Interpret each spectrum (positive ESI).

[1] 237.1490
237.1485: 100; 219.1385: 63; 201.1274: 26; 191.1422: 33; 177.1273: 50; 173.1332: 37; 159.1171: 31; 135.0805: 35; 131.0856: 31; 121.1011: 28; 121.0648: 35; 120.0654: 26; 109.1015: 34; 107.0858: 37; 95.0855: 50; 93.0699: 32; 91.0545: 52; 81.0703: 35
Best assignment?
Precursor loses H2O to 219.1385, 2 H2O to 201.1274, C2H4O2 to 177.1273, CH2O2 + H2O to 173.1332. Low-mass fragments fit 173.1332 C13H17+, 159.1171 C12H15+, 131.0856 C10H11+, 121.1011 C9H13+, 109.1015 C8H13+, 107.0858 C8H11+, 95.0855 C7H11+, 93.0699 C7H9+, 91.0545 C7H7+, 81.0703 C6H9+. Commonly read as 91.0545 (benzyl or tropylium), though other structures fit. RT 9.0 min.

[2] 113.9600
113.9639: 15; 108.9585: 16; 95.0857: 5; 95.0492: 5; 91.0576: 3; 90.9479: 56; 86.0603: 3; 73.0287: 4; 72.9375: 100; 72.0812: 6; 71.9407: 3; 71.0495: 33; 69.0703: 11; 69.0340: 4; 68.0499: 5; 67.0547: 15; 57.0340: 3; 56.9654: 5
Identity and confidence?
Likely inorganic or metal-containing ion. This scan alone may not settle the call. (p = 0.78). RT 9.0 min.

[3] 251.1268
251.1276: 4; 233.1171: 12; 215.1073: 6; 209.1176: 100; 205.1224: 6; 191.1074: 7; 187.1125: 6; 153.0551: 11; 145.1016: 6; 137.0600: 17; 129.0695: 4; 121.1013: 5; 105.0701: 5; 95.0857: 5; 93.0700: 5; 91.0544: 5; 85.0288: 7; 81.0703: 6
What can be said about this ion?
Ion C14H19O4+, likely [M+H]+ of C14H18O4; structure open. (p = 0.79). RT 8.6 min.
Peak formulas, by exact mass: m/z 251.1276 precursor | m/z 233.1171 C14H17O3+ | m/z 215.1073 C14H15O2+ | m/z 209.1176 C12H17O3+ | m/z 205.1224 C13H17O2+ | m/z 191.1074 C12H15O2+ | m/z 187.1125 C13H15O+ | m/z 153.0551 C8H9O3+ | m/z 145.1016 C11H13+ | m/z 137.0600 C8H9O2+ | m/z 129.0695 C10H9+ | m/z 121.1013 C9H13+ | m/z 105.0701 C8H9+ | m/z 95.0857 C7H11+ | m/z 93.0700 C7H9+ | m/z 91.0544 C7H7+ | m/z 85.0288 C4H5O2+ | m/z 81.0703 C6H9+

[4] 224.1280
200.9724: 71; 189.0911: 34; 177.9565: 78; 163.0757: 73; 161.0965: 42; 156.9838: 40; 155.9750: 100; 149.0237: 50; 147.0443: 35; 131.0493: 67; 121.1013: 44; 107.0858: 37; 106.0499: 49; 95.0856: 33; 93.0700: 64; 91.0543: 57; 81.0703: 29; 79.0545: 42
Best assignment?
Best ion formula, uncertain: C12H18NO3+. (p = 0.84). RT 9.0 min.
Peak formulas, by exact mass: m/z 189.0911 C12H13O2+ | m/z 163.0757 C10H11O2+ | m/z 161.0965 C11H13O+ | m/z 147.0443 C9H7O2+ | m/z 131.0493 C9H7O+ | m/z 121.1013 C9H13+ | m/z 107.0858 C8H11+ | m/z 95.0856 C7H11+ | m/z 93.0700 C7H9+ | m/z 91.0543 C7H7+ | m/z 81.0703 C6H9+ | m/z 79.0545 C6H7+

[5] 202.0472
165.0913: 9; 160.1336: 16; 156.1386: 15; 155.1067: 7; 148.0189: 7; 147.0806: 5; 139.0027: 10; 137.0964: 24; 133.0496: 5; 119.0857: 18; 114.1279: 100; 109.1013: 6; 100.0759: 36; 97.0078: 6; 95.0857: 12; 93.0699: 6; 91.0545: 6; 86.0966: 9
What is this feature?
Low-mass fragments fit 93.0699 C7H9+, 91.0545 C7H7+. RT 9.0 min.

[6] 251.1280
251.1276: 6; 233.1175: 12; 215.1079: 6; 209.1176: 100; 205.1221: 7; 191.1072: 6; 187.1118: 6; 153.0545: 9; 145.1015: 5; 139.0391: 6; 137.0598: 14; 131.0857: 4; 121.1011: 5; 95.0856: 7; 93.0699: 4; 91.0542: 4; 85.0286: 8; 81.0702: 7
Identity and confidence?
Probably not a sample metabolite as such: magnesium adduct ion, MgC14H17N3+. (p = 0.52). RT 9.0 min.

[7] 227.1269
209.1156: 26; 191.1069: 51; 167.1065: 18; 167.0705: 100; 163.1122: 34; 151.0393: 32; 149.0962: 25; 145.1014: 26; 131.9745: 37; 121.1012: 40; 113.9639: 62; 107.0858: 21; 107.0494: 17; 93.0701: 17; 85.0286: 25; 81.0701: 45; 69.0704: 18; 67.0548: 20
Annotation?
Precursor loses H2O to 209.1156, 2 H2O to 191.1069, C2H4O2 to 167.1065. Low-mass fragments fit 163.1122 C11H15O+, 149.0962 C10H13O+, 121.1012 C9H13+, 107.0858 C8H11+, 107.0494 C7H7O+, 93.0701 C7H9+, 85.0286 C4H5O2+, 81.0701 C6H9+, 69.0704 C5H9+, 67.0548 C5H7+. RT 8.6 min.

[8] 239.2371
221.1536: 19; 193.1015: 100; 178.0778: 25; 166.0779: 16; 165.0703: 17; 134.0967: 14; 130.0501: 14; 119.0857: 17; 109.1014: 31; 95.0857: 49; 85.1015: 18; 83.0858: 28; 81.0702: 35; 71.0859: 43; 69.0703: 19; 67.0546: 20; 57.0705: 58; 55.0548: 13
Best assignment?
The ion is C16H31O+. (p = 0.98). RT 8.8 min.
Peak formulas, by exact mass: m/z 109.1014 C8H13+ | m/z 95.0857 C7H11+ | m/z 85.1015 C6H13+ | m/z 83.0858 C6H11+ | m/z 81.0702 C6H9+ | m/z 71.0859 C5H11+ | m/z 69.0703 C5H9+ | m/z 67.0546 C5H7+ | m/z 57.0705 C4H9+ | m/z 55.0548 C4H7+

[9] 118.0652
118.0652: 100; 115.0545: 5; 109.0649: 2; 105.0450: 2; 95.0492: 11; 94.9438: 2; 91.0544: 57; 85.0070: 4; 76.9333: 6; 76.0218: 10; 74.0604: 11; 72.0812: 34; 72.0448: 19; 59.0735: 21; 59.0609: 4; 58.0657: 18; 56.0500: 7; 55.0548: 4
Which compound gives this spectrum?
The ion is C8H8N+. RT 8.9 min.

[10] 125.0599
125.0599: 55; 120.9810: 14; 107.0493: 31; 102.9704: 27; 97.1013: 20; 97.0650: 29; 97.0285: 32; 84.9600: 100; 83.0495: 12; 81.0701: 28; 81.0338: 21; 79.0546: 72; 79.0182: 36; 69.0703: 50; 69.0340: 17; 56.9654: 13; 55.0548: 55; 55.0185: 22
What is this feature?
Ion C7H9O2+, likely [M+H]+ of C7H8O2; structure open. (p = 0.85). RT 8.8 min.
Peak formulas, by exact mass: m/z 125.0599 precursor | m/z 107.0493 C7H7O+ | m/z 97.0650 C6H9O+ | m/z 97.0285 C5H5O2+ | m/z 83.0495 C5H7O+ | m/z 81.0701 C6H9+ | m/z 81.0338 C5H5O+ | m/z 79.0546 C6H7+ | m/z 79.0182 C5H3O+ | m/z 69.0703 C5H9+ | m/z 69.0340 C4H5O+ | m/z 55.0548 C4H7+ | m/z 55.0185 C3H3O+

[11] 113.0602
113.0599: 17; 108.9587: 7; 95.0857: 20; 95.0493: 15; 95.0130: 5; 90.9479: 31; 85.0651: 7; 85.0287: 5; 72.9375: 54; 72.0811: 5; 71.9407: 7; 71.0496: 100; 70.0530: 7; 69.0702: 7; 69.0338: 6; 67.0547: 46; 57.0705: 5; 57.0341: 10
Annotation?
Ion C6H9O2+, likely [M+H]+ of C6H8O2; structure open. (p = 0.86). RT 8.8 min.
Peak formulas, by exact mass: m/z 113.0599 precursor | m/z 95.0493 C6H7O+ | m/z 85.0651 C5H9O+ | m/z 85.0287 C4H5O2+ | m/z 71.0496 C4H7O+ | m/z 69.0702 C5H9+ | m/z 69.0338 C4H5O+ | m/z 67.0547 C5H7+ | m/z 57.0705 C4H9+ | m/z 57.0341 C3H5O+

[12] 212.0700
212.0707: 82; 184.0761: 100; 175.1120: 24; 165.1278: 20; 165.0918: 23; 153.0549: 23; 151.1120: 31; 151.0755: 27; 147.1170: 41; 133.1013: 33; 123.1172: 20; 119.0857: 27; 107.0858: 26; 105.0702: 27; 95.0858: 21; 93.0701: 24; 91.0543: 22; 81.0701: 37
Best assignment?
Precursor loses CO to 184.0761. Low-mass fragments fit 153.0549 C8H9O3+, 133.1013 C10H13+, 119.0857 C9H11+, 105.0702 C8H9+, 93.0701 C7H9+, 91.0543 C7H7+, 81.0701 C6H9+. Commonly read as 91.0543 (benzyl or tropylium), though other structures fit. RT 8.7 min.

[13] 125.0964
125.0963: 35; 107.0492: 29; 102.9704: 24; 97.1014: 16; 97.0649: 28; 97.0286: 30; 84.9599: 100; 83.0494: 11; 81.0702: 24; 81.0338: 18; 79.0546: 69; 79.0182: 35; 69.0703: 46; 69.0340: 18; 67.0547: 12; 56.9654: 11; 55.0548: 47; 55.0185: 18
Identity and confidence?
The ion is C8H13O+. (p = 1.00). RT 8.7 min.
Peak formulas, by exact mass: m/z 125.0963 precursor | m/z 97.1014 C7H13+ | m/z 97.0649 C6H9O+ | m/z 83.0494 C5H7O+ | m/z 81.0702 C6H9+ | m/z 81.0338 C5H5O+ | m/z 79.0546 C6H7+ | m/z 69.0703 C5H9+ | m/z 69.0340 C4H5O+ | m/z 67.0547 C5H7+ | m/z 55.0548 C4H7+ | m/z 55.0185 C3H3O+

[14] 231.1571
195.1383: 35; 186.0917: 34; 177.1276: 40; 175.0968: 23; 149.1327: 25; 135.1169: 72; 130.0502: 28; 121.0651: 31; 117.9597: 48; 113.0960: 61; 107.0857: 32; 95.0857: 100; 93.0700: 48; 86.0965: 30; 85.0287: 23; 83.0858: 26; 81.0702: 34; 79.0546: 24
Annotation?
Low-mass fragments fit 86.0965 C5H12N+. Commonly read as 86.0965 (leucine or isoleucine immonium), though other structures fit. RT 8.8 min.

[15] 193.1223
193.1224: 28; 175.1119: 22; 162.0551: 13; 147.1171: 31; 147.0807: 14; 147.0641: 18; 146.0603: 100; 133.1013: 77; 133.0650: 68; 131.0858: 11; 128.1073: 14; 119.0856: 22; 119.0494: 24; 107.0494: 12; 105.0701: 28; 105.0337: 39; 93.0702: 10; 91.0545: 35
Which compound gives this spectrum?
The ion is C12H17O2+. (p = 1.00). RT 8.6 min.
Ranked candidates: Jasmonic acid, CCC=CCC1C(=O)CCC1CC(=O)O as [M+H-H2O]+ 0.27 | CC1(C)C2CC=C(C=CC(=O)O)C1C2 as [M+H]+ 0.08 | not listed 0.65
Peak formulas, by exact mass: m/z 193.1224 precursor | m/z 175.1119 C12H15O+ | m/z 147.1171 C11H15+ | m/z 147.0807 C10H11O+ | m/z 133.1013 C10H13+ | m/z 133.0650 C9H9O+ | m/z 131.0858 C10H11+ | m/z 119.0856 C9H11+ | m/z 119.0494 C8H7O+ | m/z 107.0494 C7H7O+ | m/z 105.0701 C8H9+ | m/z 105.0337 C7H5O+ | m/z 93.0702 C7H9+ | m/z 91.0545 C7H7+

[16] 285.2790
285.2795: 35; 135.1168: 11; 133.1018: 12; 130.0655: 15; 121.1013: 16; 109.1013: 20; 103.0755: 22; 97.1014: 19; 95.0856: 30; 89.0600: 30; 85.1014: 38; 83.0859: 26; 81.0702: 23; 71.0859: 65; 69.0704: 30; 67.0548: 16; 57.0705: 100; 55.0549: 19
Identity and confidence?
[M+H]+ of C18H36O2; probably stearic acid, CCCCCCCCCCCCCCCCCC(=O)O or a near isomer. (p = 0.81). RT 8.7 min.
Ranked candidates for C18H36O2 [M+H]+: stearic acid, CCCCCCCCCCCCCCCCCC(=O)O 0.25 | ethyl hexadecanoate, CCCCCCCCCCCCCCCC(=O)OCC 0.06 | not listed 0.69
Peak formulas, by exact mass: m/z 285.2795 precursor | m/z 135.1168 C10H15+ | m/z 121.1013 C9H13+ | m/z 109.1013 C8H13+ | m/z 103.0755 C5H11O2+ | m/z 97.1014 C7H13+ | m/z 95.0856 C7H11+ | m/z 85.1014 C6H13+ | m/z 83.0859 C6H11+ | m/z 81.0702 C6H9+ | m/z 71.0859 C5H11+ | m/z 69.0704 C5H9+ | m/z 67.0548 C5H7+ | m/z 57.0705 C4H9+ | m/z 55.0549 C4H7+

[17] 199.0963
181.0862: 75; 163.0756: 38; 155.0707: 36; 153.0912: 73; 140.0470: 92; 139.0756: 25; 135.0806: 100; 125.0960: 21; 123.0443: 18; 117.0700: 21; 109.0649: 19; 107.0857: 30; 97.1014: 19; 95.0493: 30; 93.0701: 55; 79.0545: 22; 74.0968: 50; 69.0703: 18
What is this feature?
Ion C10H15O4+, likely [M+H]+ of C10H14O4; structure open. (p = 0.80). RT 8.7 min.
Peak formulas, by exact mass: m/z 181.0862 C10H13O3+ | m/z 163.0756 C10H11O2+ | m/z 155.0707 C8H11O3+ | m/z 153.0912 C9H13O2+ | m/z 140.0470 C7H8O3+• | m/z 139.0756 C8H11O2+ | m/z 135.0806 C9H11O+ | m/z 125.0960 C8H13O+ | m/z 123.0443 C7H7O2+ | m/z 117.0700 C9H9+ | m/z 109.0649 C7H9O+ | m/z 107.0857 C8H11+ | m/z 97.1014 C7H13+ | m/z 95.0493 C6H7O+ | m/z 93.0701 C7H9+ | m/z 79.0545 C6H7+ | m/z 69.0703 C5H9+

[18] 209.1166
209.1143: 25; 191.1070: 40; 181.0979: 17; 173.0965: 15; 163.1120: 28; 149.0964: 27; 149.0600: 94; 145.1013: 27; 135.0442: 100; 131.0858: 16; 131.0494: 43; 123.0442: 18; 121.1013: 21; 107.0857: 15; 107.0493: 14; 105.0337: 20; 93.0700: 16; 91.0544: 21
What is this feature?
Precursor loses H2O to 191.1070, CH2O2 to 163.1120, C2H4O2 to 149.0964, CH2O2 + H2O to 145.1013. Low-mass fragments fit 163.1120 C11H15O+, 149.0964 C10H13O+, 145.1013 C11H13+, 131.0858 C10H11+, 123.0442 C7H7O2+, 121.1013 C9H13+, 107.0857 C8H11+, 107.0493 C7H7O+, 93.0700 C7H9+, 91.0544 C7H7+. Commonly read as 91.0544 (benzyl or tropylium), though other structures fit. RT 8.9 min.

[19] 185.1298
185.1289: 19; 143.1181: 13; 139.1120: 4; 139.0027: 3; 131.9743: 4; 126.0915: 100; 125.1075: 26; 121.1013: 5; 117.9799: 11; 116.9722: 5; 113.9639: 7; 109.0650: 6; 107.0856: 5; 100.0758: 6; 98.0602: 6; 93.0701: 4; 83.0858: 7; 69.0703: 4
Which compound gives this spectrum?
Ion C9H17N2O2+, likely [M+H]+ of C9H16N2O2; structure open. (p = 0.81). RT 8.9 min.
Ranked candidates for C9H16N2O2 [M+H]+: N-[3-(2-oxopyrrolidin-1-yl)propyl]acetamide, CC(=O)NCCCN1CCCC1=O 0.24 | not listed 0.76
Peak formulas, by exact mass: m/z 185.1289 precursor | m/z 143.1181 C7H15N2O+ | m/z 126.0915 C7H12NO+ | m/z 125.1075 C7H13N2+ | m/z 109.0650 C7H9O+ | m/z 107.0856 C8H11+ | m/z 100.0758 C5H10NO+ | m/z 98.0602 C5H8NO+ | m/z 93.0701 C7H9+ | m/z 83.0858 C6H11+

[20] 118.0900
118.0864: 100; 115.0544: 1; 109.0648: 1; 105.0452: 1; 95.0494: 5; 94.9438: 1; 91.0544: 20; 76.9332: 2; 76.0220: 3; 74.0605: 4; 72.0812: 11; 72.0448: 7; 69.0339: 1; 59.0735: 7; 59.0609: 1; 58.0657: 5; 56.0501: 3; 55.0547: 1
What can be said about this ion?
Unassigned. RT 8.9 min.

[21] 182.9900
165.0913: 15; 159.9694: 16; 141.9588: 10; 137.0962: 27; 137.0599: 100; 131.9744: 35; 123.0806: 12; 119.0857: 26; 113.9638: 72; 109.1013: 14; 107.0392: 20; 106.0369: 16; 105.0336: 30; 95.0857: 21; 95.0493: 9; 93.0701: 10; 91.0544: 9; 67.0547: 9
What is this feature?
Likely inorganic or metal-containing ion. This scan alone may not settle the call. (p = 0.78). RT 8.7 min.

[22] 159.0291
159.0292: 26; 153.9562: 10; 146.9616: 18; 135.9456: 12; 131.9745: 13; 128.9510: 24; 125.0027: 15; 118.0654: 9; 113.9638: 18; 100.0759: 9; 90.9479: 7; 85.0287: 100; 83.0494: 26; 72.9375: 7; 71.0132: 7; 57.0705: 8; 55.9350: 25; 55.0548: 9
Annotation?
Best ion formula, uncertain: C6H7O5+. This spectrum alone may not be enough to confirm it. (p = 0.83). RT 9.0 min.
Peak formulas, by exact mass: m/z 159.0292 precursor | m/z 85.0287 C4H5O2+ | m/z 71.0132 C3H3O2+

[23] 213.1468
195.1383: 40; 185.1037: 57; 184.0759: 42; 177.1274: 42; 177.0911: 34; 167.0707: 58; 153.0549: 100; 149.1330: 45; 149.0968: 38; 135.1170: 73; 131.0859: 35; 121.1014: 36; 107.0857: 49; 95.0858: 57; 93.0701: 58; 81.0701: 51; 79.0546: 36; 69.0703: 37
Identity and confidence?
Low-mass fragments fit 135.1170 C10H15+, 107.0857 C8H11+, 95.0858 C7H11+, 93.0701 C7H9+. RT 8.6 min.

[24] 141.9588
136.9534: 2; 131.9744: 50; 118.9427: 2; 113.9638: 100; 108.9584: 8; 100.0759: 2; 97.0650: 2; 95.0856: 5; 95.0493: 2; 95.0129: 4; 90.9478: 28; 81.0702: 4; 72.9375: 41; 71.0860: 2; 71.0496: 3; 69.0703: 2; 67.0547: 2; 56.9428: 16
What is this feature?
Likely inorganic or metal-containing ion. (p = 0.80). RT 8.9 min.

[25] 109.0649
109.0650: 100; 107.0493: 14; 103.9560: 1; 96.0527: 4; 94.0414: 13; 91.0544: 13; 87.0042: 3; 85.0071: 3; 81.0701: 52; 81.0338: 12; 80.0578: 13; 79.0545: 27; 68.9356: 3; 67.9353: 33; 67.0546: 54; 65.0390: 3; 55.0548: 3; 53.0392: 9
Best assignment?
Ion C7H9O+, likely [M+H]+ of C7H8O; structure open. (p = 0.89). RT 8.8 min.
Peak formulas, by exact mass: m/z 109.0650 precursor | m/z 94.0414 C6H6O+• | m/z 91.0544 C7H7+ | m/z 81.0701 C6H9+ | m/z 81.0338 C5H5O+ | m/z 79.0545 C6H7+ | m/z 67.0546 C5H7+ | m/z 65.0390 C5H5+ | m/z 55.0548 C4H7+ | m/z 53.0392 C4H5+

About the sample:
Species: Homo sapiens
Mass spectrometer: Q Exactive
Material: urine
Method: C18 positive ESI, Q Exactive
Extract: methanol
Clinical group: healthy
Data set: Amerindians UrbanizationGradient
